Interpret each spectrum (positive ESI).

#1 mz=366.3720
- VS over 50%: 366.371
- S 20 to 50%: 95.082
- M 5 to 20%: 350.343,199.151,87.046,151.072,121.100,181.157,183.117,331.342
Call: Tentative composition C24H48NO+. A better scan would help confirm this. Eluted at 9.0 min.

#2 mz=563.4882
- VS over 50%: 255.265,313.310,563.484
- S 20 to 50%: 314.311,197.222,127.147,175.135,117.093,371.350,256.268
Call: Composition C32H67O7+; not identified further. A better scan would help confirm this. Some main peaks are unassigned, so the spectrum may be mixed. Eluted at 9.1 min.

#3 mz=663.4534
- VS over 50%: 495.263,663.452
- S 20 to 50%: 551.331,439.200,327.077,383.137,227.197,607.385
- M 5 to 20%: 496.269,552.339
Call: Tentatively Tris(2,4-di-tert-butylphenyl)phosphate, CC(C)(C)c1ccc(OP(=O)(Oc2ccc(C(C)(C)C)cc2C(C)(C)C)Oc2ccc(C(C)(C)C)cc2C(C)(C)C)c(C(C)(C)C)c1 (C42H63O4P, [M+H]+). Likely class: Organic phosphoric acids and derivatives. (p = 0.52). Eluted at 9.2 min.
Peak formulas, by exact mass: 327.077 C18H16O4P+ | 383.137 C22H24O4P+ | 439.200 C26H32O4P+ | 495.263 C30H40O4P+ | 551.331 C34H48O4P+ | 607.385 C38H56O4P+ loss of C4H8 | 663.452 C42H64O4P+ precursor
Possible structures for C42H63O4P [M+H]+ (probability): Tris(2,4-di-tert-butylphenyl)phosphate, CC(C)(C)c1ccc(OP(=O)(Oc2ccc(C(C)(C)C)cc2C(C)(C)C)Oc2ccc(C(C)(C)C)cc2C(C)(C)C)c(C(C)(C)C)c1: 0.52 | tris(2,6-ditert-butylphenyl) phosphate, CC(C)(C)c1cccc(C(C)(C)C)c1OP(=O)(Oc1c(C(C)(C)C)cccc1C(C)(C)C)Oc1c(C(C)(C)C)cccc1C(C)(C)C: 0.05 | tris(2,5-ditert-butylphenyl) phosphate, CC(C)(C)c1ccc(C(C)(C)C)c(OP(=O)(Oc2cc(C(C)(C)C)ccc2C(C)(C)C)Oc2cc(C(C)(C)C)ccc2C(C)(C)C)c1: 0.03 | other: 0.40

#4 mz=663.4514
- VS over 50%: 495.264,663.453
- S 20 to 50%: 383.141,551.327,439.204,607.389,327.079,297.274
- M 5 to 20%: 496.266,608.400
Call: Likely Tris(2,4-di-tert-butylphenyl)phosphate, CC(C)(C)c1ccc(OP(=O)(Oc2ccc(C(C)(C)C)cc2C(C)(C)C)Oc2ccc(C(C)(C)C)cc2C(C)(C)C)c(C(C)(C)C)c1 (C42H63O4P, [M+H]+). Likely class: Organic phosphoric acids and derivatives. (p = 0.80). Eluted at 9.2 min.
Peak formulas, by exact mass: 383.141 C22H24O4P+ | 439.204 C26H32O4P+ | 495.264 C30H40O4P+ | 551.327 C34H48O4P+ | 607.389 C38H56O4P+ loss of C4H8 | 663.453 C42H64O4P+ precursor
Possible structures for C42H63O4P [M+H]+ (probability): Tris(2,4-di-tert-butylphenyl)phosphate, CC(C)(C)c1ccc(OP(=O)(Oc2ccc(C(C)(C)C)cc2C(C)(C)C)Oc2ccc(C(C)(C)C)cc2C(C)(C)C)c(C(C)(C)C)c1: 0.80 | other: 0.20

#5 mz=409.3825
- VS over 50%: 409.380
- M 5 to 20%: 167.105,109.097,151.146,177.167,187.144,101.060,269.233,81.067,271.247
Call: Tentative composition C30H49+. A better scan would help confirm this. Some main peaks are unassigned, so the spectrum may be mixed. Eluted at 9.2 min.

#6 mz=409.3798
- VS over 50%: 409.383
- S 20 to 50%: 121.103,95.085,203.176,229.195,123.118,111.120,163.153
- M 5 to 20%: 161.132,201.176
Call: Tentative composition C30H49+. A better scan would help confirm this. Eluted at 9.3 min.

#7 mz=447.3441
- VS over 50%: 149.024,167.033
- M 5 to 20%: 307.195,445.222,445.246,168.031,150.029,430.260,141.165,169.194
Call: C28H47O4+; most likely C28H46O4 as [M+H]+. No structure assigned. A better scan would help confirm this. (p = 0.83). Eluted at 9.3 min.
Peak formulas, by exact mass: 141.165 C10H21+ | 149.024 C8H5O3+ | 167.033 C8H7O4+ | 169.194 C12H25+

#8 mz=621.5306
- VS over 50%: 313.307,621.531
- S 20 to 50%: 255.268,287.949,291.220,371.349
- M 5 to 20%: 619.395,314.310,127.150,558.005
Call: Tentative composition C35H73O8+. A better scan would help confirm this. Eluted at 9.3 min.

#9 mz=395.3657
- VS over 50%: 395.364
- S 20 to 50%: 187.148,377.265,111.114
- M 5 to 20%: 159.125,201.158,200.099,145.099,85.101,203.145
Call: Tentative composition C29H47+. A better scan would help confirm this. Some main peaks are unassigned, so the spectrum may be mixed. Eluted at 9.3 min.

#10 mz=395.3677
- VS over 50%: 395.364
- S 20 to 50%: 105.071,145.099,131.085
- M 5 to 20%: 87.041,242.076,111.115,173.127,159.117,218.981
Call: Tentative composition C29H47+. A better scan would help confirm this. Eluted at 9.4 min.

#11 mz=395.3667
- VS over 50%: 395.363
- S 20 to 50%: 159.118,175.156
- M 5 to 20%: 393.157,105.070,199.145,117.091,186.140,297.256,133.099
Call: Low-mass fragments fit 159.118 C12H15+, 105.070 C8H9+. No confident formula. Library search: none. Eluted at 9.5 min.

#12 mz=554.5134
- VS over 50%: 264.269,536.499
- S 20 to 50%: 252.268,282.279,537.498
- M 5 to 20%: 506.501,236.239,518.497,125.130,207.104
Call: C34H68NO4+; most likely C34H67NO4 as [M+H]+. No structure assigned. (p = 0.99). Eluted at 9.6 min.
Peak formulas, by exact mass: 236.239 C16H30N+ | 252.268 C17H34N+ | 264.269 C18H34N+ | 282.279 C18H36NO+ | 518.497 C34H64NO2+ loss of 2 H2O | 536.499 C34H66NO3+ loss of H2O

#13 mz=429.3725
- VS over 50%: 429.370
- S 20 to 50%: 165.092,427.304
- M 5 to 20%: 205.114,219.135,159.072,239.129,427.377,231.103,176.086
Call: Tentative composition C29H49O2+. Eluted at 9.7 min.

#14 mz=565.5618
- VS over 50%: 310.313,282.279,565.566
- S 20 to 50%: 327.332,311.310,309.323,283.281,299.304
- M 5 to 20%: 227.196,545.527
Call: [M+H]+ of C36H72N2O2; a weak lead is N-[2-(hexadecanoylamino)ethyl]octadecanamide, CCCCCCCCCCCCCCCCCC(=O)NCCNC(=O)CCCCCCCCCCCCCCC or something close to it. A better scan would help confirm this. (p = 0.69). Eluted at 9.7 min.
Peak formulas, by exact mass: 282.279 C18H36NO+ | 299.304 C18H39N2O+ | 309.323 C20H41N2+ | 310.313 C20H40NO+ | 565.566 C36H73N2O2+ precursor
Possible structures for C36H72N2O2 [M+H]+ (probability): N-[2-(hexadecanoylamino)ethyl]octadecanamide, CCCCCCCCCCCCCCCCCC(=O)NCCNC(=O)CCCCCCCCCCCCCCC: 0.69 | other: 0.31

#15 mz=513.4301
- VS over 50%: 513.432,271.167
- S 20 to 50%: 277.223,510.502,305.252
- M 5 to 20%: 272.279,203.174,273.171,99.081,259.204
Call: Tentative composition C32H58NaO3+. This ion alone may not settle the call. Some main peaks are unassigned, so the spectrum may be mixed. Eluted at 9.7 min.

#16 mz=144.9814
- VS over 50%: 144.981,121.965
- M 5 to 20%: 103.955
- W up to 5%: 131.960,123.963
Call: Reads as inorganic or metal-containing ion. (p = 0.80). Eluted at 9.7 min.

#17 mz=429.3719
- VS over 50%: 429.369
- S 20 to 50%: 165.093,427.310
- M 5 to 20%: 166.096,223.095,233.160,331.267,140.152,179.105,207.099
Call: Composition C29H49O2+; not identified further. A better scan would help confirm this. Eluted at 9.7 min.

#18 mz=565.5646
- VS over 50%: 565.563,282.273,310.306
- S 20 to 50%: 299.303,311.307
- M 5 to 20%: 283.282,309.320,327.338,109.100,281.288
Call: Composition C36H73N2O2+; not identified further. A better scan would help confirm this. Some main peaks are unassigned, so the spectrum may be mixed. Eluted at 9.7 min.

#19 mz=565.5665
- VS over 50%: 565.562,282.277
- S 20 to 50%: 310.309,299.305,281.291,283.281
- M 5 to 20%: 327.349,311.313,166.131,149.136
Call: [M+H]+ of C36H72N2O2; a weak lead is N-[2-(hexadecanoylamino)ethyl]octadecanamide, CCCCCCCCCCCCCCCCCC(=O)NCCNC(=O)CCCCCCCCCCCCCCC or something close to it. A better scan would help confirm this. (p = 0.69). Eluted at 9.8 min.
Peak formulas, by exact mass: 282.277 C18H36NO+ | 299.305 C18H39N2O+ | 310.309 C20H40NO+ | 565.562 C36H73N2O2+ precursor
Possible structures for C36H72N2O2 [M+H]+ (probability): N-[2-(hexadecanoylamino)ethyl]octadecanamide, CCCCCCCCCCCCCCCCCC(=O)NCCNC(=O)CCCCCCCCCCCCCCC: 0.69 | other: 0.31

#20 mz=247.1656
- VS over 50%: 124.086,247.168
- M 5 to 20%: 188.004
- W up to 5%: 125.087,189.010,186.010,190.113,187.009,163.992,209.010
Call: Tentative composition C12H19N6+. A better scan would help confirm this. (p = 0.90). Eluted at 9.9 min.
Peak formulas, by exact mass: 124.086 C6H10N3+ | 247.168 C12H19N6+ precursor

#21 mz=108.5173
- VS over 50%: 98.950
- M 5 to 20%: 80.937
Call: Reads as inorganic or metal-containing ion. A better scan would help confirm this. (p = 0.76). Eluted at 9.9 min.

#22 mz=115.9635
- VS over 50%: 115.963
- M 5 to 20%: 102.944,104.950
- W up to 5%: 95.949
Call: Reads as inorganic or metal-containing ion. A better scan would help confirm this. (p = 0.77). Eluted at 10.0 min.

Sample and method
Organism or sample type: Homo sapiens
Instrument: maXis
Preparation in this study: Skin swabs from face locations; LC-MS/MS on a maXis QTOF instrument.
Time: day 14, 88 hours after use
Material: facial skin swab
Treatment: Colgate facial cleanser
Dataset: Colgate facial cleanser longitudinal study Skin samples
Tags: Facial cleanser, skin, temporal
MassIVE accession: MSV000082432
